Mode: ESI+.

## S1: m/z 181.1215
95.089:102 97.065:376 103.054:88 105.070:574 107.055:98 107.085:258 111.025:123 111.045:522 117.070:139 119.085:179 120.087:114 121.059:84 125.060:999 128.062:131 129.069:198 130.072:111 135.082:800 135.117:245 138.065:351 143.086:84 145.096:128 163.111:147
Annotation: C11H17O2+; most likely C11H16O2 as [M+H]+. No structure assigned. Estimated probability 0.86. tR 273 s.
Peak assignments: 163.111: C11H15O+ (H2O lost) | 135.117: C10H15+ (CH2O2 lost) | 129.069: C10H9+ (CH8O2 lost) | 125.060: C7H9O2+ (C4H8 lost) | 119.085: C9H11+ (C2H6O2 lost) | 117.070: C9H9+ (C2H8O2 lost) | 111.045: C6H7O2+ (C5H10 lost) | 107.085: C8H11+ (C3H6O2 lost) | 105.070: C8H9+ (C3H8O2 lost) | 103.054: C8H7+ (C3H10O2 lost) | 97.065: C6H9O+ (C5H8O lost)
Candidates for C11H16O2 [M+H]+, with the chance of each: Dihydroactinidiolide, CC1(C)CCCC2(C)OC(=O)C=C12, p=0.48 | 4-(4-methylpent-3-enyl)-2,3-dihydropyran-6-one, CC(C)=CCCC1=CC(=O)OCC1, p=0.04 | other, p=0.48

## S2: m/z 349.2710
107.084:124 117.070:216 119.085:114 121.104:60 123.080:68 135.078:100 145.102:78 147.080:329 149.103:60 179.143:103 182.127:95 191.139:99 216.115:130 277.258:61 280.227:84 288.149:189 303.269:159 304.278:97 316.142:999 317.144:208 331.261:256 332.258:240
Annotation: Best ion formula, uncertain: C22H37O3+. Some main peaks are unassigned, so the spectrum may be mixed. tR 273 s.

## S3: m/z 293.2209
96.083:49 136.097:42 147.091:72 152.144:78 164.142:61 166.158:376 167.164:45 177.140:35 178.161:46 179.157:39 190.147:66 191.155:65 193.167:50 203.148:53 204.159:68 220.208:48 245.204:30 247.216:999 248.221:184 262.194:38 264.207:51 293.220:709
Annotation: Best ion formula, uncertain: C17H29N2O2+. Estimated probability 0.65. tR 275 s.
Peak assignments: 293.220: C17H29N2O2+ (precursor) | 247.216: C16H27N2+ (CH2O2 lost) | 191.155: C12H19N2+ | 166.158: C11H20N+ | 164.142: C11H18N+ | 152.144: C10H18N+ | 147.091: C9H11N2+

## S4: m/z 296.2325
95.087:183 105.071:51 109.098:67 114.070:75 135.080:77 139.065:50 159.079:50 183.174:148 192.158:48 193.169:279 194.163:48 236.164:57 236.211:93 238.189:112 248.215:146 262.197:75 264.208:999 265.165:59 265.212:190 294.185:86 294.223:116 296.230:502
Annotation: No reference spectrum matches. Tentative formulas, best first: C16H30N3O2+, score 0.32. Losses from the precursor: CH4O to 264.208. Fragments with one fitting formula: 95.087 C7H11+. tR 278 s.

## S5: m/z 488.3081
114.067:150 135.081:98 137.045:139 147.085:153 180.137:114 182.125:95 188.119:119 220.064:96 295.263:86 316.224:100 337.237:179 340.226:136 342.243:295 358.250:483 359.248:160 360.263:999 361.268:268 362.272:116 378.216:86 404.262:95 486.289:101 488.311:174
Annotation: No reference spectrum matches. Formula: undetermined. tR 279 s.

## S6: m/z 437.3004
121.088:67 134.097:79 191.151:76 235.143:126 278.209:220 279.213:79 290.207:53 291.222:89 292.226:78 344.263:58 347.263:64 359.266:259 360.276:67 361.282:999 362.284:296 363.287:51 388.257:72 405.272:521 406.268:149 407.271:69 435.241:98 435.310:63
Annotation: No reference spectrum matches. Tentative formulas, best first: C24H41N2O5+, score 0.11. Losses from the precursor: CH4O to 405.272. tR 285 s.

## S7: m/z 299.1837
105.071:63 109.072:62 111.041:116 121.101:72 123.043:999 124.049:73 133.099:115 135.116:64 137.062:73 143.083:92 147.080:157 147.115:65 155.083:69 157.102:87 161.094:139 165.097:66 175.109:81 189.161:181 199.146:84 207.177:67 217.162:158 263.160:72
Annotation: Best ion formula, uncertain: C16H27O5+. Estimated probability 0.61. tR 286 s.
Peak assignments: 199.146: C15H19+ | 189.161: C14H21+ | 157.102: C12H13+ | 147.080: C10H11O+ | 135.116: C10H15+ | 123.043: C7H7O2+ | 121.101: C9H13+ | 105.071: C8H9+

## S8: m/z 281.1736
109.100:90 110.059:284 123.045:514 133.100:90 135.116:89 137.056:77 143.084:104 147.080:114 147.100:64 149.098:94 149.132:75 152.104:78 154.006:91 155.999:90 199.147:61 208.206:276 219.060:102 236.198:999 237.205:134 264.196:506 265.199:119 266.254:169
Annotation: Best ion formula, uncertain: C16H25O4+. Some main peaks are unassigned, so the spectrum may be mixed. tR 286 s.

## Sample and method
Source given for the study: animalia
Mass spectrometer: maXis
Preparation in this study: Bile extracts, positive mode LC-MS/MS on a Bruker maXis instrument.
Method: positive mode LC-MS/MS, maXis
Material: intestine
Data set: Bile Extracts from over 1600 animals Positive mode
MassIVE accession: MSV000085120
